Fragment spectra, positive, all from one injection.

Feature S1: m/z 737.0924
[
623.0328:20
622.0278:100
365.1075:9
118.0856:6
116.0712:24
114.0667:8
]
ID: Fragments with one fitting formula: 118.0856 C5H12NO2+, 116.0712 C5H10NO2+. Elutes at 16 s.

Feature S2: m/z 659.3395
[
490.2391:8
489.2336:18 C24H33N4O7+
415.2378:7
392.1850:7 C24H26NO4+
387.2397:6
268.1651:11 C13H22N3O3+
246.1172:12
245.1129:100
245.0493:4
217.1332:18 C13H17N2O+
70.0666:6
]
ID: [M+H]+ of C32H46N6O9; probably CC(NC(=O)C(N)C(C)C)C(=O)N1CCCC1C(=O)NC(Cc1ccccc1)C(=O)N1CCCC1C(=O)NC(CCC(=O)O)C(=O)O or a near isomer. Likely class: Carboxylic acids and derivatives. Elutes at 224 s.
Structure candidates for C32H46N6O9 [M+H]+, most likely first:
  CC(NC(=O)C(N)C(C)C)C(=O)N1CCCC1C(=O)NC(Cc1ccccc1)C(=O)N1CCCC1C(=O)NC(CCC(=O)O)C(=O)O: 0.79
  not listed: 0.21

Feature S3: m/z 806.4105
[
806.4061:15 precursor
562.3021:9
560.2725:16
534.3051:6
490.2382:15
489.2346:30 C24H33N4O7+
415.2340:7
392.1795:7
318.1793:10
316.1686:7 C22H22NO+
288.1750:9 C21H22N+
247.1447:14 C14H19N2O2+
246.1146:10
245.1132:100
219.1480:9 C13H19N2O+
217.1334:10 C13H17N2O+
169.0985:8
120.0799:17 C8H10N+
]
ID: [M+H]+ of C41H55N7O10; a weak lead is CC(NC(=O)C(NC(=O)C(N)Cc1ccccc1)C(C)C)C(=O)N1CCCC1C(=O)NC(Cc1ccccc1)C(=O)N1CCCC1C(=O)NC(CCC(=O)O)C(=O)O or something close to it. Likely class: Carboxylic acids and derivatives. Elutes at 253 s.
Structure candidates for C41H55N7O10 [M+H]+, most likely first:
  CC(NC(=O)C(NC(=O)C(N)Cc1ccccc1)C(C)C)C(=O)N1CCCC1C(=O)NC(Cc1ccccc1)C(=O)N1CCCC1C(=O)NC(CCC(=O)O)C(=O)O: 0.59
  not listed: 0.41

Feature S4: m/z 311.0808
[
311.0805:17 precursor
245.1031:11 C12H13N4O2+ (loss of H2O2S)
230.0796:5
218.0228:8 C6H8N3O4S+ (loss of C6H7N)
173.0582:8
157.0792:6
156.0765:100 C6H10N3O2+
156.0111:41 C6H6NO2S+
155.0681:8
154.0610:11 C6H8N3O2+
141.0523:4
108.0443:35 C6H6NO+
92.0497:17 C6H6N+
]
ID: [M+H]+ of C12H14N4O4S, probably Sulfadimethoxine, COc1cc(NS(=O)(=O)c2ccc(N)cc2)nc(OC)n1. Likely class: Benzene and substituted derivatives. Elutes at 263 s.
Structure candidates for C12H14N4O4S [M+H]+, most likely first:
  Sulfadimethoxine, COc1cc(NS(=O)(=O)c2ccc(N)cc2)nc(OC)n1: 0.79
  sulphamoprine, COc1cc(OC)nc(NS(=O)(=O)c2ccc(N)cc2)n1: 0.09
  Sulfadoxine, COc1ncnc(NS(=O)(=O)c2ccc(N)cc2)c1OC: 0.05
  not listed: 0.07

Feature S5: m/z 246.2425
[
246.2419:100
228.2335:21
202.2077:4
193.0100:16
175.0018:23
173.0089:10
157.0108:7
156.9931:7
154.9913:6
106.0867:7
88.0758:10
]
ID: The ion is C14H32NO2+. Elutes at 303 s.

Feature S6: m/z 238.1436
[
238.1440:13 precursor
179.1251:11
178.1225:100 C11H16NO+ (loss of C2H4O2)
150.1273:8 C10H16N+ (loss of C3H4O3)
148.0743:18
137.0967:5 C9H13O+
136.1104:26
121.0874:4
119.0853:5 C9H11+
109.0658:9
]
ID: Likely formula C13H19NO3 ([M+H]+, ion C13H20NO3+). A better scan would help confirm this. Elutes at 331 s.

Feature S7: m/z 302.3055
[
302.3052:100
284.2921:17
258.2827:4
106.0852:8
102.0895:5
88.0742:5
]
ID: The ion is C18H40NO2+. A better scan would help confirm this. Elutes at 385 s.

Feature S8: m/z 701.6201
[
699.9803:8
699.4757:21
698.9663:8
698.4614:12
666.6027:11
665.6003:30 C44H77N2O2+ (loss of 2 H2O)
402.3588:17
401.3539:48 C26H45N2O+
385.3304:33
384.3264:100 C26H42NO+
355.3023:5
]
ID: Best ion formula, uncertain: C44H81N2O4+. Likely class: Fatty Acyls. Elutes at 577 s.
Structure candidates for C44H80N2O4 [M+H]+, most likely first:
  CCCCCCC(O)CCCCCCCCCCC(=O)NCc1cccc(CNC(=O)CCCCCCCCCCC(O)CCCCCC)c1: 0.28
  CCCCCCC(O)CCCCCCCCCCC(=O)NCc1ccc(CNC(=O)CCCCCCCCCCC(O)CCCCCC)cc1: 0.17
  CCCCCCCC(O)CCCCCCCCCC(=O)NCc1cccc(CNC(=O)CCCCCCCCCC(O)CCCCCCC)c1: 0.03
  not listed: 0.52

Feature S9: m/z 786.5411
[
786.5411:100 precursor
784.5775:4
783.5795:7
605.5533:4
604.5385:2
603.5440:6
185.0797:3
184.0734:42 C5H15NO4P+
125.0007:2 C2H6O4P+
]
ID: Best ion formula, uncertain: C46H77NO7P+. A better scan would help confirm this. Elutes at 606 s.

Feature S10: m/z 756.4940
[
756.4944:100 precursor
754.5145:2
734.9868:1
734.4910:2
734.0029:2
733.4905:4
707.4582:1
617.5061:2
591.3771:2 C34H56O6P+
475.2804:3 C24H44O7P+
417.2444:2 C28H33O3+
387.2523:2
359.2062:2
185.0788:1
184.0723:12 C5H15NO4P+
87.0431:1 C4H7O2+
]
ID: Likely the lipid LPC 36:10 (C44H70NO7P, [M+H]+). A better scan would help confirm this. Elutes at 617 s.

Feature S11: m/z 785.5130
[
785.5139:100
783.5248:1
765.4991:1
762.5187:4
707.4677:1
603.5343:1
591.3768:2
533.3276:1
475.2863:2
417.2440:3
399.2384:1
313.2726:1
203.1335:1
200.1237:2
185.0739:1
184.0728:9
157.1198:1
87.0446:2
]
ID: Mass differences fit C6H6 to 707.4677. Fragments with one fitting formula: 87.0446 C4H7O2+. Elutes at 627 s.

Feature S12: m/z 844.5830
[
844.5838:100 precursor
842.5867:1
842.0646:1
795.5511:1
737.5023:1 C41H72NO8P+•
680.4723:1
679.4700:1
621.4237:2
563.3769:2
506.3397:1 C29H49NO4P+
505.3329:1 C29H48NO4P+•
447.2917:1
244.1659:1 C14H23NNaO+
186.1255:1 C11H17NNa+
184.0728:2
175.1347:1 C12H17N+•
117.0865:1
115.0741:1
]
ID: Best ion formula, uncertain: C47H84NNaO8P+. A better scan would help confirm this. Elutes at 632 s.

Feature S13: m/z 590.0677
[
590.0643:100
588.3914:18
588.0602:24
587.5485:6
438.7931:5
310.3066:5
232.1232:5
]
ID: Reads as inorganic or metal-containing ion. A better scan would help confirm this. Elutes at 643 s.

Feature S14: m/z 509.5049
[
509.5066:6 precursor
507.3257:8
310.3070:12
300.3060:4
299.3066:13 C18H39N2O+
283.2855:17
282.2790:100 C18H36NO+
281.2952:9 C18H37N2+
272.2783:5
271.2749:18 C16H35N2O+
255.2501:11
254.2487:90 C16H32NO+
253.2647:8 C16H33N2+
226.2177:6 C14H28NO+
203.0220:4
]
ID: [M+H]+ of C32H64N2O2; a weak lead is N-[2-(tetradecanoylamino)ethyl]hexadecanamide, CCCCCCCCCCCCCCCC(=O)NCCNC(=O)CCCCCCCCCCCCC or something close to it. Likely class: Fatty Acyls. Elutes at 671 s.
Structure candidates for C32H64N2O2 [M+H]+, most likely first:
  N-[2-(tetradecanoylamino)ethyl]hexadecanamide, CCCCCCCCCCCCCCCC(=O)NCCNC(=O)CCCCCCCCCCCCC: 0.50
  not listed: 0.50

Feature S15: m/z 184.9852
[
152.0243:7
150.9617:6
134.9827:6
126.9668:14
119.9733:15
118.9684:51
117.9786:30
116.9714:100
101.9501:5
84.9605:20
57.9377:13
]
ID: Reads as inorganic or metal-containing ion. Elutes at 682 s.

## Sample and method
Acquired on: maXis
Method: C18 RP-UHPLC, positive, maXis Impact
Run type: blank
Project: GFOP - Food - Plate7 cheese
Repository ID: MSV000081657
